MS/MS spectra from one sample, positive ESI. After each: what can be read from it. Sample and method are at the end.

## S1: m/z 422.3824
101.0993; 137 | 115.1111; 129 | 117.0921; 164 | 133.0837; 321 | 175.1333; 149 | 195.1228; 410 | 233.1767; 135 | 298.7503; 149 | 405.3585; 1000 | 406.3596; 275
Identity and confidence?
Ion C23H52NO5+, likely [M+NH4]+ of C23H48O5; structure open. A better scan would help confirm this. Eluted at 7.9 min.
Chance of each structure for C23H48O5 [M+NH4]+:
- 2-[2-[2-(2-pentadecoxyethoxy)ethoxy]ethoxy]ethanol, CCCCCCCCCCCCCCCOCCOCCOCCOCCO: 0.30
- not listed: 0.70
Assigned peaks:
- m/z 405.3585 C23H49O5+ (NH3 lost)
- m/z 195.1228 C8H19O5+
- m/z 175.1333 C9H19O3+
- m/z 117.0921 C6H13O2+
- m/z 115.1111 C7H15O+

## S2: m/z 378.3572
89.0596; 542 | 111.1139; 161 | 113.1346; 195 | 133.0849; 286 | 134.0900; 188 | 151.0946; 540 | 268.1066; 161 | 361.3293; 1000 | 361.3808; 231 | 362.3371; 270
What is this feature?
Best ion formula, uncertain: C21H48NO4+. A better scan would help confirm this. Some main peaks are unassigned, so the spectrum may be mixed. Eluted at 7.9 min.

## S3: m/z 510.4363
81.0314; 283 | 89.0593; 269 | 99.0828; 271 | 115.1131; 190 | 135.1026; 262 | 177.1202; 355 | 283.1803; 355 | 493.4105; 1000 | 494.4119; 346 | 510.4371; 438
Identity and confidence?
The ion is C27H60NO7+. A better scan would help confirm this. Some main peaks are unassigned, so the spectrum may be mixed. Eluted at 7.9 min.

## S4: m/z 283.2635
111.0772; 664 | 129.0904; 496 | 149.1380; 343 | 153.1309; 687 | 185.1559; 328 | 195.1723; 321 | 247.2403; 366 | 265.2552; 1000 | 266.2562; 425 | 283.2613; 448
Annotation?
The ion is C18H35O2+. Some main peaks are unassigned, so the spectrum may be mixed. Eluted at 8.0 min.

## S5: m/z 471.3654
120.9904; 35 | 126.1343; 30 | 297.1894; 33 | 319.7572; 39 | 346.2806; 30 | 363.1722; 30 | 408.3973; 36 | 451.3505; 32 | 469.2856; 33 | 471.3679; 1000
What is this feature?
The ion is C25H52NaO6+. This ion alone may not settle the call. Eluted at 8.0 min.

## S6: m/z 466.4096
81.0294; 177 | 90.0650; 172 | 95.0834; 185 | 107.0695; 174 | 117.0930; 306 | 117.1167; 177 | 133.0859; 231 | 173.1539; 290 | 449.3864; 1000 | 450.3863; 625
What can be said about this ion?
The ion is C25H56NO6+. A better scan would help confirm this. Some main peaks are unassigned, so the spectrum may be mixed. Eluted at 8.0 min.

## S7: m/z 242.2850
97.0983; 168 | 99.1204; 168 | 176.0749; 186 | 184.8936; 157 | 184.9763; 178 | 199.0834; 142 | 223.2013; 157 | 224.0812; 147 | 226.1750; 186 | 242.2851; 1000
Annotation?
The ion is C16H36N+. A better scan would help confirm this. Some main peaks are unassigned, so the spectrum may be mixed. Eluted at 8.0 min.

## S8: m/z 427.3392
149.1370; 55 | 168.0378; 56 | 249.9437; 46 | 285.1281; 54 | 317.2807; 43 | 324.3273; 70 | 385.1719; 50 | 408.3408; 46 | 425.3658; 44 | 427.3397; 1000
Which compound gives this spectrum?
Best ion formula, uncertain: C23H48NaO5+. This ion alone may not settle the call. Eluted at 8.0 min.

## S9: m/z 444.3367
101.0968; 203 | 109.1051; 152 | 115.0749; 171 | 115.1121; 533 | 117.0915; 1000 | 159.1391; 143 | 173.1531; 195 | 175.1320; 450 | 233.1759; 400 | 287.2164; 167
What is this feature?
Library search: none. Formula: undetermined. By mass alone: 159.1391 C9H19O2+. Eluted at 8.0 min.

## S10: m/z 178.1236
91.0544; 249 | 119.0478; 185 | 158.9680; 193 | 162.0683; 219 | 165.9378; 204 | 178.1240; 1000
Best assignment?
Best ion formula, uncertain: C11H16NO+. Eluted at 8.1 min.

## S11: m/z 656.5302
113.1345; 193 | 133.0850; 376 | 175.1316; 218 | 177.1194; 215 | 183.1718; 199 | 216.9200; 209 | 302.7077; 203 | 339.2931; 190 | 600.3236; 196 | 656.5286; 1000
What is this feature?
The ion is C34H74NO10+. A better scan would help confirm this. Some main peaks are unassigned, so the spectrum may be mixed. Eluted at 8.1 min.

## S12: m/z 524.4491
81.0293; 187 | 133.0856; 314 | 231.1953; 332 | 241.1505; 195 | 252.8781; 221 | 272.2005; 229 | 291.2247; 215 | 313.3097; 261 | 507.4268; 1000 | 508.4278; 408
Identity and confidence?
Best ion formula, uncertain: C28H62NO7+. A better scan would help confirm this. Some main peaks are unassigned, so the spectrum may be mixed. Eluted at 8.2 min.

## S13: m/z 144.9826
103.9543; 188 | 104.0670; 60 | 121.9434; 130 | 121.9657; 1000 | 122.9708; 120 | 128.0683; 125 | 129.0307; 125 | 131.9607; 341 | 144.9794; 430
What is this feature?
Reads as iron adduct ion (FeC3H7NO2+). A better scan would help confirm this. Eluted at 8.2 min.

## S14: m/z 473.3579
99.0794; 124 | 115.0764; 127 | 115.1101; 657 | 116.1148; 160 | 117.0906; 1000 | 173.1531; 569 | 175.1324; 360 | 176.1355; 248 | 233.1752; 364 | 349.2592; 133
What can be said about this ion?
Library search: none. Formula: undetermined. By mass alone: 115.0764 C6H11O2+. Eluted at 8.2 min.

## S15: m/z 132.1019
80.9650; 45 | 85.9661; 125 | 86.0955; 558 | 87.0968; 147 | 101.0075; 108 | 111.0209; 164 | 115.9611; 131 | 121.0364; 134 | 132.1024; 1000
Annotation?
The ion is C6H14NO2+. A better scan would help confirm this. Eluted at 8.3 min.

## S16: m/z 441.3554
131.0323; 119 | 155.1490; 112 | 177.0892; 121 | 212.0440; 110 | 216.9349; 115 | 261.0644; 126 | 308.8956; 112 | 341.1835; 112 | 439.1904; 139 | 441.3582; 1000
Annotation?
Best ion formula, uncertain: C24H50NaO5+. This ion alone may not settle the call. Eluted at 8.3 min.

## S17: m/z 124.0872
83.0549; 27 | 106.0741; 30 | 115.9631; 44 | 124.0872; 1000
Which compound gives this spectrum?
The ion is C6H10N3+. A better scan would help confirm this. Eluted at 8.3 min.

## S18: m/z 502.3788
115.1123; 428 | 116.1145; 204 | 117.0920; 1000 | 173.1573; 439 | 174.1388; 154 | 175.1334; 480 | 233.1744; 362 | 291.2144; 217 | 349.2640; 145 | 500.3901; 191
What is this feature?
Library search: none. Formula: undetermined. By mass alone: 117.0920 C6H13O2+. Eluted at 8.4 min.

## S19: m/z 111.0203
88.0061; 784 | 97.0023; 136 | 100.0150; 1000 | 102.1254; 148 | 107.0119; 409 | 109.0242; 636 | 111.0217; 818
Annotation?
Best ion formula, uncertain: C2H8O3P+. A better scan would help confirm this. Eluted at 8.4 min.

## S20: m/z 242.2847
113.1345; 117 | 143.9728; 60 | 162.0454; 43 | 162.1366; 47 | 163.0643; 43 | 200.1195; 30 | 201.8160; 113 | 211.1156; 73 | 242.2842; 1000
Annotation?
Best ion formula, uncertain: C16H36N+. Eluted at 8.5 min.

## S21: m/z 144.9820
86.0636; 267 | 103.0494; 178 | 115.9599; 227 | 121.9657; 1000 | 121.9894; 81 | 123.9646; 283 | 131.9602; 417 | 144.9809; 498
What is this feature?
Reads as inorganic or metal-containing ion. Eluted at 8.6 min.

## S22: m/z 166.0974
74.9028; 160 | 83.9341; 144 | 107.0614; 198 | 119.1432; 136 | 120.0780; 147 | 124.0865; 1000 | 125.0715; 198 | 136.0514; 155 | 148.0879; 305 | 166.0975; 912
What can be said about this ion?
Ion C8H12N3O+, likely [M+H]+ of C8H11N3O; structure open. Eluted at 8.6 min.
Chance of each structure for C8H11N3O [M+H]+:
- CC(=O)Nc1cc(C)cc(N)n1 (in silico): 0.04
- CC(=O)Nc1nc(N)ccc1C (in silico): 0.03
- CC(=O)Nc1ccc(C)c(N)n1 (in silico): 0.03
- not listed: 0.90
Assigned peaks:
- m/z 166.0975 precursor
- m/z 148.0879 C8H10N3+ (H2O lost)
- m/z 136.0514 C6H6N3O+ (C2H6 lost)
- m/z 125.0715 C6H9N2O+ (C2H3N lost)
- m/z 124.0865 C6H10N3+ (C2H2O lost)
- m/z 107.0614 C6H7N2+ (C2H5NO lost)

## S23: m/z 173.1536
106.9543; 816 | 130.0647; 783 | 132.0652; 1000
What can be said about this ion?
Best ion formula, uncertain: C10H21O2+. Eluted at 8.7 min.

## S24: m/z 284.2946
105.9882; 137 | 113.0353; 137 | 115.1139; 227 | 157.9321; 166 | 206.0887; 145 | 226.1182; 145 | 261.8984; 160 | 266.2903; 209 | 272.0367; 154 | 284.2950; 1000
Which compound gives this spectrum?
Best ion formula, uncertain: C18H38NO+. Some main peaks are unassigned, so the spectrum may be mixed. Eluted at 8.7 min.

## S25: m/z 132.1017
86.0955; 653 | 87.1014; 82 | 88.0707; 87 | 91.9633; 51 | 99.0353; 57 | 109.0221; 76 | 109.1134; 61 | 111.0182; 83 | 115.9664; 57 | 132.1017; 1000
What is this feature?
[M+H]+ of C6H13NO2; a weak lead is Leucine, CC(C)CC(N)C(=O)O or something close to it. A better scan would help confirm this. Eluted at 9.0 min.
Chance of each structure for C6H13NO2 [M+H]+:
- Leucine, CC(C)CC(N)C(=O)O: 0.59
- Isoleucine, CCC(C)C(N)C(=O)O: 0.05
- not listed: 0.36
Assigned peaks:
- m/z 132.1017 precursor
- m/z 86.0955 C5H12N+ (CH2O2 lost)

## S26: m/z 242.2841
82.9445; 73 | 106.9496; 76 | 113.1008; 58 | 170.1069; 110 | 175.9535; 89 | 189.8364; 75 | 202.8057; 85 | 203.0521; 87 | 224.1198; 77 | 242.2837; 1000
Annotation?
Best ion formula, uncertain: C16H36N+. Eluted at 9.4 min.

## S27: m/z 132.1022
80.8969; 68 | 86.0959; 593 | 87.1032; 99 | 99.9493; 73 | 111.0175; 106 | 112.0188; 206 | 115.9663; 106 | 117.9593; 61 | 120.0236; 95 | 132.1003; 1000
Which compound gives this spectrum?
Ion C6H14NO2+, likely [M+H]+ of C6H13NO2; structure open. Eluted at 9.6 min.

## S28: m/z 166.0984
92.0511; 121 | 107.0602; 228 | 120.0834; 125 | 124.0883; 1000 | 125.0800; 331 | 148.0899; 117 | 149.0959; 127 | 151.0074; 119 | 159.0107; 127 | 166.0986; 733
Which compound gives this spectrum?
Best ion formula, uncertain: C8H12N3O+. A better scan would help confirm this. Eluted at 9.8 min.

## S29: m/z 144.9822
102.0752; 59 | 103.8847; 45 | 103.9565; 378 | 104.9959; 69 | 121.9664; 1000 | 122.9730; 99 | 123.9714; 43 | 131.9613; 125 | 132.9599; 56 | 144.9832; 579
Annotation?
Reads as inorganic or metal-containing ion. Eluted at 9.9 min.

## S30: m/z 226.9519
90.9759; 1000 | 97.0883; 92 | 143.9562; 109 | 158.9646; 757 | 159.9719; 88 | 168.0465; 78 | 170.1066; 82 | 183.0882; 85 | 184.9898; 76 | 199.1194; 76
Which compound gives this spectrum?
Reads as inorganic or metal-containing ion. Eluted at 9.9 min.

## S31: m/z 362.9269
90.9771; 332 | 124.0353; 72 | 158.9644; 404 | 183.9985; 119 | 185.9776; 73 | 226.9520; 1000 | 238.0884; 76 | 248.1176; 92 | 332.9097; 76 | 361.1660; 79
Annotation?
Reads as inorganic or metal-containing ion. Eluted at 9.9 min.

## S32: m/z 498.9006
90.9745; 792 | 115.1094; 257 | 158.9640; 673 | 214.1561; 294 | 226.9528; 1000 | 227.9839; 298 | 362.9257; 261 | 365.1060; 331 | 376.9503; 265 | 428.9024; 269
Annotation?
Reads as inorganic or metal-containing ion. A better scan would help confirm this. Eluted at 10.0 min.

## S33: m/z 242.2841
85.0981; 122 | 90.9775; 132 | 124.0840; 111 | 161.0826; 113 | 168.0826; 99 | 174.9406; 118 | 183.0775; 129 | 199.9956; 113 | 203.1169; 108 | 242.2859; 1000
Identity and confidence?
Best ion formula, uncertain: C16H36N+. Eluted at 10.0 min.

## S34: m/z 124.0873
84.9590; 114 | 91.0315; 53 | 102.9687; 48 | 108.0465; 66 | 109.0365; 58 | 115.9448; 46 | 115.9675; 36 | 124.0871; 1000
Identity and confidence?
Best ion formula, uncertain: C6H10N3+. A better scan would help confirm this. Eluted at 10.0 min.

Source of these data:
Organism: Homo sapiens
Instrument: maXis
Run details: clinical group: healthy; treatment: common beauty products applied; material: skin swab, Armpit; method: C18 positive ESI, maXis Q-TOF; time: week 6
Dataset: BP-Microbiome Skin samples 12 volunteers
